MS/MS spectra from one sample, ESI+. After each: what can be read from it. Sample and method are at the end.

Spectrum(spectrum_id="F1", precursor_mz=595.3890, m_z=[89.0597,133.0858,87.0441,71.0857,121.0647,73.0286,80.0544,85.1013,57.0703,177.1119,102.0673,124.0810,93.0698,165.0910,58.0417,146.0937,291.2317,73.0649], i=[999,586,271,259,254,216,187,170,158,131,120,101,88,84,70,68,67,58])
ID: Low-mass fragments fit 133.0858 C6H13O3+, 121.0647 C8H9O+, 93.0698 C7H9+, 89.0597 C4H9O2+, 87.0441 C4H7O2+, 85.1013 C6H13+, 73.0649 C4H9O+, 73.0286 C3H5O2+, 71.0857 C5H11+, 57.0703 C4H9+. Possible markers: 133.0858 (polyethylene glycol unit), 89.0597 (polyethylene glycol unit). Retention time: 6.7 min.

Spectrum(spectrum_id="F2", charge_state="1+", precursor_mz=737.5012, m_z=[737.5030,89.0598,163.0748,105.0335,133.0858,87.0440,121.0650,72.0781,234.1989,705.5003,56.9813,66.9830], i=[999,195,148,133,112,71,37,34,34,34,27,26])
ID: Ion C36H74NaO13+, likely [M+Na]+ of C36H74O13; structure open. This ion alone may not settle the call. Retention time: 6.7 min.
Peak formulas, by exact mass: m/z 87.0440 C4H7O2+; m/z 89.0598 C4H9O2+; m/z 105.0335 C7H5O+; m/z 121.0650 C8H9O+; m/z 133.0858 C6H13O3+; m/z 163.0748 C10H11O2+; m/z 737.5030 C36H74NaO13+ (precursor)

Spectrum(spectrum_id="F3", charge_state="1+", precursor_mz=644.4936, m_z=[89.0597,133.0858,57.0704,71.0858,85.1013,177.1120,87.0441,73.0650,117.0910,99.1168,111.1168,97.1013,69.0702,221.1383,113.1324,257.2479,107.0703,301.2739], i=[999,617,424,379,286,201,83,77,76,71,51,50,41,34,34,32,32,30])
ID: Tentatively CCCCCCCCCCCCOCCOCCOCCOCCOCCOCCOCCOCCOCCOCCO or a related isomer (C32H66O11, [M+NH4]+). Retention time: 6.7 min.
Peak formulas, by exact mass: m/z 57.0704 C4H9+; m/z 69.0702 C5H9+; m/z 71.0858 C5H11+; m/z 73.0650 C4H9O+; m/z 85.1013 C6H13+; m/z 87.0441 C4H7O2+; m/z 89.0597 C4H9O2+; m/z 97.1013 C7H13+; m/z 99.1168 C7H15+; m/z 111.1168 C8H15+; m/z 117.0910 C6H13O2+; m/z 133.0858 C6H13O3+; m/z 177.1120 C8H17O4+
Ranked candidates for C32H66O11 [M+NH4]+: 54% CCCCCCCCCCCCOCCOCCOCCOCCOCCOCCOCCOCCOCCOCCO; 46% something else

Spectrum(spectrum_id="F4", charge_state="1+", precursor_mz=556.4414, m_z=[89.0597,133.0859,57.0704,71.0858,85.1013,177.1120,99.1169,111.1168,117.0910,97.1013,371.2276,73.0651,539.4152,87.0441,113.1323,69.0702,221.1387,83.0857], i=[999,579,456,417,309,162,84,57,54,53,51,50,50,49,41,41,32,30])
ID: [M+NH4]+ of C28H58O9; probably Octaethylene glycol monododecyl ether, CCCCCCCCCCCCOCCOCCOCCOCCOCCOCCOCCOCCO or a near isomer. Retention time: 6.7 min.
Peak formulas, by exact mass: m/z 57.0704 C4H9+; m/z 69.0702 C5H9+; m/z 71.0858 C5H11+; m/z 73.0651 C4H9O+; m/z 85.1013 C6H13+; m/z 87.0441 C4H7O2+; m/z 89.0597 C4H9O2+; m/z 97.1013 C7H13+; m/z 99.1169 C7H15+; m/z 111.1168 C8H15+; m/z 113.1323 C8H17+; m/z 117.0910 C6H13O2+; m/z 133.0859 C6H13O3+; m/z 177.1120 C8H17O4+; m/z 371.2276 C16H35O9+; m/z 539.4152 C28H59O9+ (loss of NH3)
Ranked candidates for C28H58O9 [M+NH4]+: 74% Octaethylene glycol monododecyl ether, CCCCCCCCCCCCOCCOCCOCCOCCOCCOCCOCCOCCO; 26% something else

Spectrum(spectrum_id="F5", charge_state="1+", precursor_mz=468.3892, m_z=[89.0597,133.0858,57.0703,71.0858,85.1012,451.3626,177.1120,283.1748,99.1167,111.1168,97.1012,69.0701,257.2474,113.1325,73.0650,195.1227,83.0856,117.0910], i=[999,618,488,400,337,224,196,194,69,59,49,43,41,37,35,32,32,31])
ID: Tentatively Hexaethylene glycol monododecyl ether, CCCCCCCCCCCCOCCOCCOCCOCCOCCOCCO or a related isomer (C24H50O7, [M+NH4]+). Retention time: 6.7 min.
Peak formulas, by exact mass: m/z 57.0703 C4H9+; m/z 69.0701 C5H9+; m/z 71.0858 C5H11+; m/z 85.1012 C6H13+; m/z 97.1012 C7H13+; m/z 99.1167 C7H15+; m/z 111.1168 C8H15+; m/z 257.2474 C16H33O2+; m/z 283.1748 C12H27O7+; m/z 451.3626 C24H51O7+ (loss of NH3)
Ranked candidates for C24H50O7 [M+NH4]+: 57% Hexaethylene glycol monododecyl ether, CCCCCCCCCCCCOCCOCCOCCOCCOCCOCCO; 43% something else

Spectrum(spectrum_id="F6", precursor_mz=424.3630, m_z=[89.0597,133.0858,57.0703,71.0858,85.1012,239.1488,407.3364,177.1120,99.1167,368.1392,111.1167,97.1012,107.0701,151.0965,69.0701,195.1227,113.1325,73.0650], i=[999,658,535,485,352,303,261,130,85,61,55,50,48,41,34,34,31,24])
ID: Tentatively Laureth-5, CCCCCCCCCCCCOCCOCCOCCOCCOCCO or a related isomer (C22H46O6, [M+NH4]+). Retention time: 6.8 min.
Peak formulas, by exact mass: m/z 57.0703 C4H9+; m/z 71.0858 C5H11+; m/z 85.1012 C6H13+; m/z 97.1012 C7H13+; m/z 99.1167 C7H15+; m/z 107.0701 C4H11O3+; m/z 111.1167 C8H15+; m/z 151.0965 C6H15O4+; m/z 239.1488 C10H23O6+; m/z 407.3364 C22H47O6+ (loss of NH3)
Ranked candidates for C22H46O6 [M+NH4]+: 69% Laureth-5, CCCCCCCCCCCCOCCOCCOCCOCCOCCO; 7% CCCCCC(C)CCCCCOCCOCCOCCOCCOCCO; 6% CCCCCCCCC(C)CCOCCOCCOCCOCCOCCO; 3% CCCCCCC(C)CCCCOCCOCCOCCOCCOCCO; 15% something else

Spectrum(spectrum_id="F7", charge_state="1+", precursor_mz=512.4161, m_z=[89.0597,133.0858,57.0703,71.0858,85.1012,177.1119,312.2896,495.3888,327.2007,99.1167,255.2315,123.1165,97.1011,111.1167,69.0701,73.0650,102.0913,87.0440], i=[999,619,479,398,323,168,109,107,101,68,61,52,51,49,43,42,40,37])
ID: Tentatively Dodecylheptaglycol, CCCCCCCCCCCCOCCOCCOCCOCCOCCOCCOCCO or a related isomer (C26H54O8, [M+NH4]+). Class: Organooxygen compounds. Retention time: 6.7 min.
Peak formulas, by exact mass: m/z 57.0703 C4H9+; m/z 69.0701 C5H9+; m/z 71.0858 C5H11+; m/z 73.0650 C4H9O+; m/z 85.1012 C6H13+; m/z 89.0597 C4H9O2+; m/z 97.1011 C7H13+; m/z 99.1167 C7H15+; m/z 111.1167 C8H15+; m/z 123.1165 C9H15+; m/z 133.0858 C6H13O3+; m/z 177.1119 C8H17O4+; m/z 255.2315 C16H31O2+; m/z 327.2007 C14H31O8+; m/z 495.3888 C26H55O8+ (loss of NH3)
Ranked candidates for C26H54O8 [M+NH4]+: 54% Dodecylheptaglycol, CCCCCCCCCCCCOCCOCCOCCOCCOCCOCCOCCO; 46% something else

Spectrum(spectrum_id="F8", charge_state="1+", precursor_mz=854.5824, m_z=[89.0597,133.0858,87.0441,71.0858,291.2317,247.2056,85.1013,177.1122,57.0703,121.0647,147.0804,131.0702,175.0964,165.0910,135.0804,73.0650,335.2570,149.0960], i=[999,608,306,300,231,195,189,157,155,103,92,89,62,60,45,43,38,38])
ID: Tentatively CCCCCCCCCc1ccc(OCCOCCOCCOCCOCCOCCOCCOCCOCCOCCOCCOCCOCCOCCO)cc1 or a related isomer (C43H80O15, [M+NH4]+). Retention time: 6.8 min.
Peak formulas, by exact mass: m/z 57.0703 C4H9+; m/z 71.0858 C5H11+; m/z 73.0650 C4H9O+; m/z 85.1013 C6H13+; m/z 87.0441 C4H7O2+; m/z 89.0597 C4H9O2+; m/z 121.0647 C8H9O+; m/z 131.0702 C6H11O3+; m/z 133.0858 C6H13O3+; m/z 135.0804 C9H11O+; m/z 147.0804 C10H11O+; m/z 165.0910 C10H13O2+; m/z 175.0964 C8H15O4+; m/z 177.1122 C8H17O4+; m/z 247.2056 C17H27O+; m/z 291.2317 C19H31O2+
Ranked candidates for C43H80O15 [M+NH4]+: 33% CCCCCCCCCc1ccc(OCCOCCOCCOCCOCCOCCOCCOCCOCCOCCOCCOCCOCCOCCO)cc1; 6% CCC(C)CCC(CC)c1ccc(OCCOCCOCCOCCOCCOCCOCCOCCOCCOCCOCCOCCOCCOCCO)cc1; 4% CCCCCCC(C)(C)c1ccc(OCCOCCOCCOCCOCCOCCOCCOCCOCCOCCOCCOCCOCCOCCO)cc1; 57% something else

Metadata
Instrument: Q Exactive
Sample: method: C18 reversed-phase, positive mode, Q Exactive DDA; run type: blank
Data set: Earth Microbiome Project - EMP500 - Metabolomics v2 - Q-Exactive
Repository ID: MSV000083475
